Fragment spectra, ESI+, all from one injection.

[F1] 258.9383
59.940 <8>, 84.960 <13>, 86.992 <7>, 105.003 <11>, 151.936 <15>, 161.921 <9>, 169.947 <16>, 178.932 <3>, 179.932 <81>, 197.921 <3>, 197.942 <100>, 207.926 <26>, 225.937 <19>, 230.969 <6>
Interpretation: Reads as inorganic or metal-containing ion. RT 41 s.

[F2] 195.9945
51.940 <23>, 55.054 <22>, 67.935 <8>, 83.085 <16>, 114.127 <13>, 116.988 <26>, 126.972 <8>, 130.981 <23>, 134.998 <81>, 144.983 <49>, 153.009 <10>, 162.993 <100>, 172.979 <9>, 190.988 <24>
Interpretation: Formula: undetermined. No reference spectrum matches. RT 41 s.

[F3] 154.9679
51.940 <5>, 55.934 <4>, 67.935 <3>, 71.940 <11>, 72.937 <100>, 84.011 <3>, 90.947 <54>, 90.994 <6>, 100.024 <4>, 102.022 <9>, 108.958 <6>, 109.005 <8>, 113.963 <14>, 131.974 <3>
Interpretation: Reads as inorganic or metal-containing ion. RT 41 s.

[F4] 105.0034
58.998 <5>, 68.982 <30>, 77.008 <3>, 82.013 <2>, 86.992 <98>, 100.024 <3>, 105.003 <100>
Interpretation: Reads as magnesium adduct ion (MgCH5O4+). RT 42 s.

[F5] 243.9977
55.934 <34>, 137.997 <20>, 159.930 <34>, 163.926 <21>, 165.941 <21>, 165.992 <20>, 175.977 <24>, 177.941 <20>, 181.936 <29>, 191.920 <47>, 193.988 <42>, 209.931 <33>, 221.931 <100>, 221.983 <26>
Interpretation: Reads as inorganic or metal-containing ion. RT 42 s.

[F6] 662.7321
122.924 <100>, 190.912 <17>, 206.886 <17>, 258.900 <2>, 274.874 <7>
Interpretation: Reads as inorganic or metal-containing ion. RT 46 s.

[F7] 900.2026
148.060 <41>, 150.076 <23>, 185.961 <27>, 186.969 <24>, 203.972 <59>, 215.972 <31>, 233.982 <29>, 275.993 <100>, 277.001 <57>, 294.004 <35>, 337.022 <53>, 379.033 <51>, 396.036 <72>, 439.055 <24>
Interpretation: Small ions: 148.060 C5H10NO4+. Formula: undetermined. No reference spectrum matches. RT 47 s.

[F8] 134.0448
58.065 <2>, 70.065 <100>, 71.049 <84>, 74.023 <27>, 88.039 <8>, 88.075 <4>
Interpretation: Ion formula C4H8NO4+; adduct and structure open. RT 48 s.

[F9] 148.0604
56.049 <23> C3H6N+ (loss of C2H4O4), 57.045 <6>, 61.028 <6> C2H5O2+ (loss of C3H5NO2), 68.049 <40> C4H6N+ (loss of CH4O4), 69.033 <37> C4H5O+ (loss of CH5NO3), 84.044 <100> C4H6NO+ (loss of CH2O2 + H2O), 85.048 <8>, 86.049 <28>, 86.060 <19> C4H8NO+ (loss of CH2O3), 87.044 <8> C4H7O2+ (loss of CH3NO2), 94.040 <10>, 109.051 <27>, 119.035 <7>, 133.051 <23>
Interpretation: C5H10NO4+; most likely C5H9NO4 as [M+H]+. No structure assigned. RT 49 s.
Structure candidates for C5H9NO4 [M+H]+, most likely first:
24% 2-amino-4-(dioxiran-3-yl)butanoic acid, NC(CCC1OO1)C(=O)O
3% 5-[(1R)-1,2-dihydroxyethyl]-1,3-oxazolidin-2-one, O=C1NCC(C(O)CO)O1
73% something else

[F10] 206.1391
55.934 <37>, 57.070 <25> C4H9+, 58.065 <81> C3H8N+, 67.054 <53> C5H7+, 69.950 <13>, 72.080 <16> C4H10N+, 72.937 <22>, 73.945 <12>, 85.064 <100> C5H9O+, 89.940 <19>, 90.947 <33>, 107.950 <48>, 133.966 <18>, 142.122 <63> C8H16NO+ (loss of CH2O2 + H2O)
Interpretation: Best ion formula, uncertain: C9H20NO4+. This ion alone may not settle the call. RT 54 s.

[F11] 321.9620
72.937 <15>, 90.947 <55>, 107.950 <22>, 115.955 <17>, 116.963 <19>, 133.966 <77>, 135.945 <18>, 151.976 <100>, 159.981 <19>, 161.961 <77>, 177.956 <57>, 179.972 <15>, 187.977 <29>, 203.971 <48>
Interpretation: Reads as inorganic or metal-containing ion. RT 56 s.

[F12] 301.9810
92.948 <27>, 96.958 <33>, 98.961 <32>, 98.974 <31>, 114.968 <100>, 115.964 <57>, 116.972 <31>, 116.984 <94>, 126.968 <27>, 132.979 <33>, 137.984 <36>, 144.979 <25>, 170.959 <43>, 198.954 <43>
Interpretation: Reads as inorganic or metal-containing ion. RT 58 s.

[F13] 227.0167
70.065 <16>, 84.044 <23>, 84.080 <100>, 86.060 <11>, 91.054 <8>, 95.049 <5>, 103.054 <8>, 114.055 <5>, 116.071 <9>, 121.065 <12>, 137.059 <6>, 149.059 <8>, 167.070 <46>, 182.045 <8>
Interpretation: Formula: undetermined. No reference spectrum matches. RT 59 s.

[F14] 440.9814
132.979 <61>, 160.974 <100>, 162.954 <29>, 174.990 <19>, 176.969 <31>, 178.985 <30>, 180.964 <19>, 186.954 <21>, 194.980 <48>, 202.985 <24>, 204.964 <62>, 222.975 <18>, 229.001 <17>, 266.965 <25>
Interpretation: Reads as inorganic or metal-containing ion. RT 60 s.

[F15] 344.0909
135.044 <20> C8H7O2+, 147.981 <17>, 152.070 <53> C8H10NO2+, 153.066 <15> C7H9N2O2+, 165.066 <29> C8H9N2O2+, 191.971 <24> C3H2N3O5S+, 197.038 <100> C8H9N2O2S+, 225.069 <56> C10H13N2O2S+, 230.903 <14>, 241.064 <37> C10H13N2O3S+, 269.059 <67> C11H13N2O4S+ (loss of C2H5NO2), 280.076 <31>, 326.080 <61> C13H16N3O5S+ (loss of H2O), 344.091 <62> C13H18N3O6S+ (precursor)
Interpretation: Best ion formula, uncertain: C13H18N3O6S+. RT 62 s.

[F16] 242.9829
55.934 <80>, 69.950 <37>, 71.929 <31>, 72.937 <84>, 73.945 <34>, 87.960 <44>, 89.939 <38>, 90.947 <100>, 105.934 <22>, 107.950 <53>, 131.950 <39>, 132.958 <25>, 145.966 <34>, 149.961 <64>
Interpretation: Reads as inorganic or metal-containing ion. RT 63 s.

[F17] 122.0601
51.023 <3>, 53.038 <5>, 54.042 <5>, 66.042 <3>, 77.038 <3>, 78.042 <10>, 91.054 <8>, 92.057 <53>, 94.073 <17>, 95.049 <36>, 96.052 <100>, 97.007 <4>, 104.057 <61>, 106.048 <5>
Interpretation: Best ion formula, uncertain: C7H8NO+. Some main peaks are unassigned, so the spectrum may be mixed. RT 69 s.

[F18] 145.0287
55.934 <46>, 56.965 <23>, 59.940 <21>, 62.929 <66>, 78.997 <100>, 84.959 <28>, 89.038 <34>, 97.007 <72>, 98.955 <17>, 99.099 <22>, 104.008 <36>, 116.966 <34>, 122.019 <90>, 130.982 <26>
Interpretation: Best ion formula, uncertain: C9H5O2+. This ion alone may not settle the call. Some main peaks are unassigned, so the spectrum may be mixed. RT 72 s.

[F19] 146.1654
55.934 <6>, 56.050 <8> C3H6N+ (loss of C4H14N2), 58.065 <12> C3H8N+ (loss of C4H12N2), 59.930 <7>, 72.081 <100> C4H10N+ from *CCCCN, 72.937 <5>, 77.941 <5>, 82.065 <8>, 84.081 <16>, 100.076 <9>, 100.112 <6> C6H14N+ (loss of CH6N2), 100.957 <6>, 112.112 <11>, 118.087 <7>
Interpretation: Likely spermidine, NCCCCNCCCN (C7H19N3, [M+H]+). Likely class: Organonitrogen compounds. RT 73 s.
Structure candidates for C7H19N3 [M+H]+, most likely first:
76% spermidine, NCCCCNCCCN
3% 1-N-(3-aminopropyl)butane-1,3-diamine, CC(N)CCNCCCN
21% something else

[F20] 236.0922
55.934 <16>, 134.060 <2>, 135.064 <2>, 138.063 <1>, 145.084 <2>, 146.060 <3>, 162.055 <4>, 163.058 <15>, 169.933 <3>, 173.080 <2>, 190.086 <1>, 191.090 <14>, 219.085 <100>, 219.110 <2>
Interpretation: Ion formula C12H14NO4+; adduct and structure open. This scan alone may not settle the call. Some main peaks are unassigned, so the spectrum may be mixed. RT 80 s.

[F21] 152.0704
79.054 <27> C6H7+ (loss of C2H3NO2), 92.057 <31>, 94.065 <69> C6H8N+ (loss of C2H2O2), 95.068 <20>, 96.072 <26>, 106.065 <62> C7H8N+ (loss of CH2O2), 110.060 <30> C6H8NO+ (loss of C2H2O), 114.971 <22>, 122.060 <71> C7H8NO+ (loss of CH2O), 123.063 <21>, 124.065 <100>, 128.986 <30>, 134.060 <24> C8H8NO+ (loss of H2O), 152.071 <31> C8H10NO2+ (precursor)
Interpretation: Best ion formula, uncertain: C8H10NO2+. RT 84 s.

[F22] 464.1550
130.856 <2>, 211.802 <2>, 238.085 <8> C15H12NO2+, 253.072 <3>, 256.096 <13> C15H14NO3+, 266.081 <7> C16H12NO3+, 269.068 <16> C15H11NO4+•, 284.092 <70> C16H14NO4+, 302.062 <3>, 302.102 <100> C16H16NO5+
Interpretation: C22H26NO10+; most likely C22H25NO10 as [M+H]+. No structure assigned. RT 84 s.

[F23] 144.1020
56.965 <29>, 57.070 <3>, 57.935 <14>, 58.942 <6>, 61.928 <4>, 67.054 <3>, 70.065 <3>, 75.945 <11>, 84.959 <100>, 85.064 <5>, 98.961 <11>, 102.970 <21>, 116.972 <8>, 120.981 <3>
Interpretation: Ion formula C7H14NO2+; adduct and structure open. May be an in-source fragment. Some main peaks are unassigned, so the spectrum may be mixed. RT 94 s.

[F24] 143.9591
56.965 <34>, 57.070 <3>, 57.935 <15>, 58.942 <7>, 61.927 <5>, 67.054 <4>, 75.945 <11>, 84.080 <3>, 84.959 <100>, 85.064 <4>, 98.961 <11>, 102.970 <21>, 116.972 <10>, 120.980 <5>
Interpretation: Reads as inorganic or metal-containing ion. RT 94 s.

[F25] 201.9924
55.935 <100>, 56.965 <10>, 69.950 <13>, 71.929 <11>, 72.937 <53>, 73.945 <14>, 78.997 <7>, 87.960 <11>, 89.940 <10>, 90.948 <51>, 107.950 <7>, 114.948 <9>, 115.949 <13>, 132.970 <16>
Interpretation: Reads as inorganic or metal-containing ion. RT 95 s.

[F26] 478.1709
69.033 <8> C4H5O+, 85.028 <21> C4H5O2+, 97.028 <9> C5H5O2+, 127.039 <6> C6H7O3+, 138.094 <3>, 141.071 <3>, 203.048 <6>, 242.080 <8> C14H12NO3+, 260.093 <11>, 270.077 <8>, 288.087 <30> C15H14NO5+, 298.106 <8> C17H16NO4+, 301.095 <9>, 316.118 <100> C17H18NO5+
Interpretation: C23H28NO10+; most likely C23H27NO10 as [M+H]+. No structure assigned. RT 101 s.

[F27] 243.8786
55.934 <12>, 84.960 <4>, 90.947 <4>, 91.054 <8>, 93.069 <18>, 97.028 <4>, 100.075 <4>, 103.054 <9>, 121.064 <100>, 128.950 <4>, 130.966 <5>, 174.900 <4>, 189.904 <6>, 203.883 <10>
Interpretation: Formula: undetermined. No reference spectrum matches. RT 114 s.

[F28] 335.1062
123.026 <7> C7H7S+, 123.068 <4>, 150.055 <100> C8H8NO2+, 151.021 <47> C8H7OS+, 151.063 <21> C8H9NO2+•, 169.032 <35> C8H9O2S+, 183.071 <3>, 313.031 <3>
Interpretation: Best ion formula, uncertain: C16H19N2O4S+. RT 118 s.

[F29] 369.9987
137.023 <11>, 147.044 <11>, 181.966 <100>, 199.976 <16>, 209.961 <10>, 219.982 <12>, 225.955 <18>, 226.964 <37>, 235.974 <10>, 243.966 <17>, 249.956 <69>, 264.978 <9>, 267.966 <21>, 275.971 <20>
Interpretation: Reads as inorganic or metal-containing ion. RT 124 s.

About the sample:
Organism or sample type: Piper nigrum
Study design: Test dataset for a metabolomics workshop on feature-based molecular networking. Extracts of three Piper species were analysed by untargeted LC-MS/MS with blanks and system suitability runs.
This injection: method: Orbitrap ID-X, LC-MS/MS
Data set: MZmine-GNPS FBMN-IIMN Workshop Prague 2021 Raw and Processeed Data
Keywords: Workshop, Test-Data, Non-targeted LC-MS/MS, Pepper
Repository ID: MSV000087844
